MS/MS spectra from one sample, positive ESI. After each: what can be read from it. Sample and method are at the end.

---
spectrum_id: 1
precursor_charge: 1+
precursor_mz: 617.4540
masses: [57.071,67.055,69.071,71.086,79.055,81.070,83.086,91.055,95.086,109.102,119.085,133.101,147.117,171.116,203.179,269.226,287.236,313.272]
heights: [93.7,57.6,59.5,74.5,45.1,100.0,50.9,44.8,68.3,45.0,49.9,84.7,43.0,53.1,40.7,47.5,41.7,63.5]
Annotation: Low-mass fragments fit 109.102 C8H13+, 95.086 C7H11+, 91.055 C7H7+, 83.086 C6H11+, 81.070 C6H9+, 79.055 C6H7+, 71.086 C5H11+, 69.071 C5H9+, 67.055 C5H7+. Possible markers: 91.055 (benzyl or tropylium). Formula: undetermined. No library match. RT 20.7 min.

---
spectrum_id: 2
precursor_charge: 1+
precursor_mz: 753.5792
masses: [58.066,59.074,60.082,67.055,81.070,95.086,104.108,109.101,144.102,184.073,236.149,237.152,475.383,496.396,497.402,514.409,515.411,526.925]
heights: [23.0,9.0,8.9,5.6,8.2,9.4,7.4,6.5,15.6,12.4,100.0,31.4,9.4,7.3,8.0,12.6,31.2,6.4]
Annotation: Low-mass fragments fit 109.101 C8H13+, 104.108 C5H14NO+, 95.086 C7H11+, 81.070 C6H9+, 67.055 C5H7+. Formula: undetermined. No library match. RT 20.8 min.

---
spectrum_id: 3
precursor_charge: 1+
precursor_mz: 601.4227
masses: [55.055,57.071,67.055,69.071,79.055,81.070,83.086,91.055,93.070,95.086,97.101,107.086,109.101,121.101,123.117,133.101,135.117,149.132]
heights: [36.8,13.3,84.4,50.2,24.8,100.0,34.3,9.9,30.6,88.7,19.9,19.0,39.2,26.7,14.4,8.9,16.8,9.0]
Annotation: Low-mass fragments fit 109.101 C8H13+, 107.086 C8H11+, 97.101 C7H13+, 95.086 C7H11+, 93.070 C7H9+, 91.055 C7H7+, 83.086 C6H11+, 81.070 C6H9+, 79.055 C6H7+, 69.071 C5H9+, 67.055 C5H7+. Formula candidates: C33H62O7P+ (score 0.42, explains 77%). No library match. RT 21.0 min.

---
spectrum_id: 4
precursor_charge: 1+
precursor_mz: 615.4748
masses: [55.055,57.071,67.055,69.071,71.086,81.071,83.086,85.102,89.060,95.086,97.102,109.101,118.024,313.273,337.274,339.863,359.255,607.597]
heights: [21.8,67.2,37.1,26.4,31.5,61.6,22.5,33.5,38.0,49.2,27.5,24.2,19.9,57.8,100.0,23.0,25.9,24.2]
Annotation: Low-mass fragments fit 109.101 C8H13+, 97.102 C7H13+, 95.086 C7H11+, 89.060 C4H9O2+, 85.102 C6H13+, 83.086 C6H11+, 81.071 C6H9+, 71.086 C5H11+, 69.071 C5H9+. Possible markers: 89.060 (polyethylene glycol unit). Formula: undetermined. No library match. RT 21.0 min.

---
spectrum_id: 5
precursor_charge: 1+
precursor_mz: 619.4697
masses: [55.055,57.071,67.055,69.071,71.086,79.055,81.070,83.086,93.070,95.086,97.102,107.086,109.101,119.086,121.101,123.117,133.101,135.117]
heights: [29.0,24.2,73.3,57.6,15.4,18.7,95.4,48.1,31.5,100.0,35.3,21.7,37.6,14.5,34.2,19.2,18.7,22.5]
annotation: ["C4H7+","C4H9+","C5H7+","C5H9+","C5H11+","C6H7+","C6H9+","C6H11+","C7H9+","C7H11+","C7H13+","C8H11+","C8H13+","C9H11+",null,"C9H15+","C10H13+",null]
Annotation: Ion formula probably C41H63O4+. RT 21.0 min.

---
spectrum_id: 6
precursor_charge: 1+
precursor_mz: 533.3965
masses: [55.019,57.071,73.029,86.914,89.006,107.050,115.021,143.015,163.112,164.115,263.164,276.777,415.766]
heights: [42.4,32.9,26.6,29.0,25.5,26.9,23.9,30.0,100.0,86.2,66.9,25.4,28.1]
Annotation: Low-mass fragments fit 107.050 C7H7O+, 73.029 C3H5O2+, 57.071 C4H9+. Formula: undetermined. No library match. RT 21.1 min.

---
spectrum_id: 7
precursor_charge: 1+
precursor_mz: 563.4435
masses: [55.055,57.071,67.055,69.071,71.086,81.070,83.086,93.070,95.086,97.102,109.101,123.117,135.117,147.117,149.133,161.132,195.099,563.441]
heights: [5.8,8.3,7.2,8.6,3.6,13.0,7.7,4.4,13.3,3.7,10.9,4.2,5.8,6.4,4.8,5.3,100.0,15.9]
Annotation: Ion formula probably C36H60NaO3+. RT 21.1 min.

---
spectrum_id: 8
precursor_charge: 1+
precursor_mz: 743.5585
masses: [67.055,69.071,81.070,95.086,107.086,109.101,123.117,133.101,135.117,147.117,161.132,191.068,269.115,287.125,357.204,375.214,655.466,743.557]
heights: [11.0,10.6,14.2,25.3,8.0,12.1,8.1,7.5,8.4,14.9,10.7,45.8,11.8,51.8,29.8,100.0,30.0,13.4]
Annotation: Ion formula probably C47H76NaO5+. RT 21.2 min.

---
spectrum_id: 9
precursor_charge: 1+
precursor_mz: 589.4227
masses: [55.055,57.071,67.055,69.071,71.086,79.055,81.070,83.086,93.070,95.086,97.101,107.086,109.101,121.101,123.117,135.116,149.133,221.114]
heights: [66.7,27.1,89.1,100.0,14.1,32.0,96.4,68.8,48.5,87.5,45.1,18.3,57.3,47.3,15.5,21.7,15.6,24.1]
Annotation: Low-mass fragments fit 149.133 C11H17+, 123.117 C9H15+, 109.101 C8H13+, 107.086 C8H11+, 97.101 C7H13+, 95.086 C7H11+, 93.070 C7H9+, 83.086 C6H11+, 81.070 C6H9+, 79.055 C6H7+, 69.071 C5H9+. Formula: undetermined. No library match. RT 21.4 min.

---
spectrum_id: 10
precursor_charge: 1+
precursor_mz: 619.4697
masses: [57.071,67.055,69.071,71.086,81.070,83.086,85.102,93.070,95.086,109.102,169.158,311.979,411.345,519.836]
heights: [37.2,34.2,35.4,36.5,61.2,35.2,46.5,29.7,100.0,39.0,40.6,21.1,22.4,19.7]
annotation: ["C4H9+","C5H7+","C5H9+","C5H11+","C6H9+","C6H11+","C6H13+","C7H9+","C7H11+","C8H13+",null,null,null,null]
Annotation: Probably PA O-31:1, C34H67O7P, as [M+H]+. This scan alone may not settle the call. (p = 0.72). RT 21.4 min.

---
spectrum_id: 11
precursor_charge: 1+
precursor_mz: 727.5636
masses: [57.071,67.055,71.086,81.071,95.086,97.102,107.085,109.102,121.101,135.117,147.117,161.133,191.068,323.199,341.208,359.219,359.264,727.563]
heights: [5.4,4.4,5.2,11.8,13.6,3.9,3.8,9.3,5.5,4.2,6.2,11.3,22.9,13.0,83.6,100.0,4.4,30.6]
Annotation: Ion formula probably C47H76NaO4+. RT 21.4 min.

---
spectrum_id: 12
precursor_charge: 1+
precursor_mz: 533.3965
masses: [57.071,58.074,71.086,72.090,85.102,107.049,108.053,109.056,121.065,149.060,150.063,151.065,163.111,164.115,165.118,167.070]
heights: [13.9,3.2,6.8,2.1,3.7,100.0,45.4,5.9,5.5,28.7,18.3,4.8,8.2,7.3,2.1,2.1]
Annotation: Low-mass fragments fit 121.065 C8H9O+, 107.049 C7H7O+. Formula: undetermined. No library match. RT 21.7 min.

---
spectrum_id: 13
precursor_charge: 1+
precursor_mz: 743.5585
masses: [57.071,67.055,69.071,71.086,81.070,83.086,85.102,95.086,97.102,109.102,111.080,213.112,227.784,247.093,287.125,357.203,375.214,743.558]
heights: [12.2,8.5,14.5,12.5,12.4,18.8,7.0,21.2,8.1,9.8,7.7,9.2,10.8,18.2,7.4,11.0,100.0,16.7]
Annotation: Low-mass fragments fit 111.080 C7H11O+, 109.102 C8H13+, 97.102 C7H13+, 95.086 C7H11+, 85.102 C6H13+, 83.086 C6H11+, 81.070 C6H9+, 71.086 C5H11+. Formula: undetermined. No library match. RT 22.0 min.

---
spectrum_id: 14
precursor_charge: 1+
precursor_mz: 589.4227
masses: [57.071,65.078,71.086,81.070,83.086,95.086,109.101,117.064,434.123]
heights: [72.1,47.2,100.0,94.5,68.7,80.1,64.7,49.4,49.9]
annotation: ["C4H9+",null,"C5H11+","C6H9+","C6H11+","C7H11+","C8H13+",null,null]
Annotation: Tentatively the lipid PA 29:0 (C32H63O8P, [M+H-H2O]+). (p = 0.57). RT 22.0 min.

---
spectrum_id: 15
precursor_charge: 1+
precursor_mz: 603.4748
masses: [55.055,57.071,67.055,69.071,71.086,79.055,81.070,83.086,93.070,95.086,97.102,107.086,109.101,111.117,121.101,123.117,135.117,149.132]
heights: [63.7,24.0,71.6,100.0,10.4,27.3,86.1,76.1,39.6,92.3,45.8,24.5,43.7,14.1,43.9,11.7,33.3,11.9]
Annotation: Low-mass fragments fit 123.117 C9H15+, 111.117 C8H15+, 109.101 C8H13+, 107.086 C8H11+, 97.102 C7H13+, 95.086 C7H11+, 93.070 C7H9+, 83.086 C6H11+, 81.070 C6H9+, 79.055 C6H7+, 71.086 C5H11+, 69.071 C5H9+, 67.055 C5H7+. Formula candidates: C34H68O6P+ (score 0.48, explains 82%). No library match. RT 22.0 min.

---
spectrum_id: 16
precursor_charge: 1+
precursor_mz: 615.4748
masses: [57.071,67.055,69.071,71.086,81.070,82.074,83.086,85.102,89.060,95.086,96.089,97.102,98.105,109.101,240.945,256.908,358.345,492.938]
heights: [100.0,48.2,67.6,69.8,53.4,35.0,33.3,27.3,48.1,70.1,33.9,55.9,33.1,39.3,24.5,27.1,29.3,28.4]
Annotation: Low-mass fragments fit 109.101 C8H13+, 97.102 C7H13+, 95.086 C7H11+, 89.060 C4H9O2+, 85.102 C6H13+, 83.086 C6H11+, 81.070 C6H9+, 71.086 C5H11+, 69.071 C5H9+, 67.055 C5H7+. Possible markers: 89.060 (polyethylene glycol unit). Formula: undetermined. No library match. RT 22.0 min.

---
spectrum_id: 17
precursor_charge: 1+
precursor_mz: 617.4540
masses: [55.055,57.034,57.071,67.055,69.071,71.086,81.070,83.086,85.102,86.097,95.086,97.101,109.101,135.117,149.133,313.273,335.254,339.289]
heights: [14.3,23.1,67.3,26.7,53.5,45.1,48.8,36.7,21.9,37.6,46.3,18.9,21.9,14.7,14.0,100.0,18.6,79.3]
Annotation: Low-mass fragments fit 149.133 C11H17+, 109.101 C8H13+, 97.101 C7H13+, 95.086 C7H11+, 86.097 C5H12N+, 85.102 C6H13+, 83.086 C6H11+, 81.070 C6H9+, 71.086 C5H11+, 67.055 C5H7+. Possible markers: 86.097 (leucine or isoleucine immonium). Formula: undetermined. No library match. RT 22.0 min.

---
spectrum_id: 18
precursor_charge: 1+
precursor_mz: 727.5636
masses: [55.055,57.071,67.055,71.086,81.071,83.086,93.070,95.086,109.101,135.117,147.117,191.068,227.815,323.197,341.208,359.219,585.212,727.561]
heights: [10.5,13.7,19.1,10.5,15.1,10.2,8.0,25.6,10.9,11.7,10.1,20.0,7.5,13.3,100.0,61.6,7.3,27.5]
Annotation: Ion formula probably C47H76NaO4+. RT 22.0 min.

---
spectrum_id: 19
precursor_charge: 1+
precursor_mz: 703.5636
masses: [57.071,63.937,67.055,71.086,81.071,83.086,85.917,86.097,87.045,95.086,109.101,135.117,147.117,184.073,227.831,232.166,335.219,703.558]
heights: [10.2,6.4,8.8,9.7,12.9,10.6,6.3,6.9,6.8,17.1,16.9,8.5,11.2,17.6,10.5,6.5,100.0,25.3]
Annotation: Ion formula probably C45H76NaO4+. RT 22.1 min.

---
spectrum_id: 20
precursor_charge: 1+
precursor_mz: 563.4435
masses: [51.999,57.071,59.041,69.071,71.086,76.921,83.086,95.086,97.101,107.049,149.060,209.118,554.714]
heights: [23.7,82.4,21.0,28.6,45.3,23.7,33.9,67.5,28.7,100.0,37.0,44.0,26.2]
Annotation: Low-mass fragments fit 107.049 C7H7O+, 97.101 C7H13+, 95.086 C7H11+, 83.086 C6H11+, 71.086 C5H11+, 69.071 C5H9+. Formula: undetermined. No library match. RT 22.2 min.

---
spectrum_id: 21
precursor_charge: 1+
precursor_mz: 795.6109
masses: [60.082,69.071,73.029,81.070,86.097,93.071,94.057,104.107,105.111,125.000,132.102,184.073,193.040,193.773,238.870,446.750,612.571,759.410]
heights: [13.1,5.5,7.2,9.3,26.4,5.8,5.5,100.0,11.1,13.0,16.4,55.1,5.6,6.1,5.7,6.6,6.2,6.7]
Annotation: Low-mass fragments fit 132.102 C6H14NO2+, 104.107 C5H14NO+, 93.071 C7H9+, 86.097 C5H12N+, 81.070 C6H9+, 73.029 C3H5O2+. Possible markers: 104.107 (choline). Formula: undetermined. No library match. RT 22.3 min.

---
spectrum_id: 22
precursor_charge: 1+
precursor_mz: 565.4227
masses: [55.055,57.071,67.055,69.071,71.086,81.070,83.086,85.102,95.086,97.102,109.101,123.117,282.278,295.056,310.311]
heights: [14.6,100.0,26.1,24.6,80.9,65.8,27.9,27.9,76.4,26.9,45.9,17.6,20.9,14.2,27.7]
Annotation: Low-mass fragments fit 109.101 C8H13+, 97.102 C7H13+, 95.086 C7H11+, 85.102 C6H13+, 83.086 C6H11+, 81.070 C6H9+, 71.086 C5H11+. Formula: undetermined. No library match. RT 22.3 min.

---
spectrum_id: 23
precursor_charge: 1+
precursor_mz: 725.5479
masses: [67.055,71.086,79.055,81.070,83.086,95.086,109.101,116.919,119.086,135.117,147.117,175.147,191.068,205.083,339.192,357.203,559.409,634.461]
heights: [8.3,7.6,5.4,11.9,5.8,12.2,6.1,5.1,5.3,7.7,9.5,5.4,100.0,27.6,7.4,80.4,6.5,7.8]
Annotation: Low-mass fragments fit 147.117 C11H15+, 95.086 C7H11+, 83.086 C6H11+, 81.070 C6H9+, 79.055 C6H7+, 71.086 C5H11+. Formula: undetermined. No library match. RT 22.3 min.

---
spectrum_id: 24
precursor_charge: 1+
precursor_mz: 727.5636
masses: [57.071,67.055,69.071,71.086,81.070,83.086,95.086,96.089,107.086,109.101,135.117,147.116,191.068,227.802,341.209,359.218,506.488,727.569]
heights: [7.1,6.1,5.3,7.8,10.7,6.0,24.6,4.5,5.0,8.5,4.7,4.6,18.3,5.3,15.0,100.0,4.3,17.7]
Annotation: Ion formula probably C47H76NaO4+. RT 22.5 min.

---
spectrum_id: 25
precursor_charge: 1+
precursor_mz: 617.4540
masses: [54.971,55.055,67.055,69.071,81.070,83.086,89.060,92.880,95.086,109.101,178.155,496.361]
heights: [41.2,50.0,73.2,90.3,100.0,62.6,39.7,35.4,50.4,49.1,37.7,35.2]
annotation: [null,"C4H7+","C5H7+","C5H9+","C6H9+","C6H11+",null,null,"C7H11+","C8H13+",null,null]
Annotation: Tentatively the lipid PA 31:0 (C34H67O8P, [M+H-H2O]+). This scan alone may not settle the call. (p = 0.67). RT 22.5 min.

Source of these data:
Source: Homo sapiens
MS platform: Q Exactive Plus
Extract: MTBE/methanol
Material: blood plasma
Title: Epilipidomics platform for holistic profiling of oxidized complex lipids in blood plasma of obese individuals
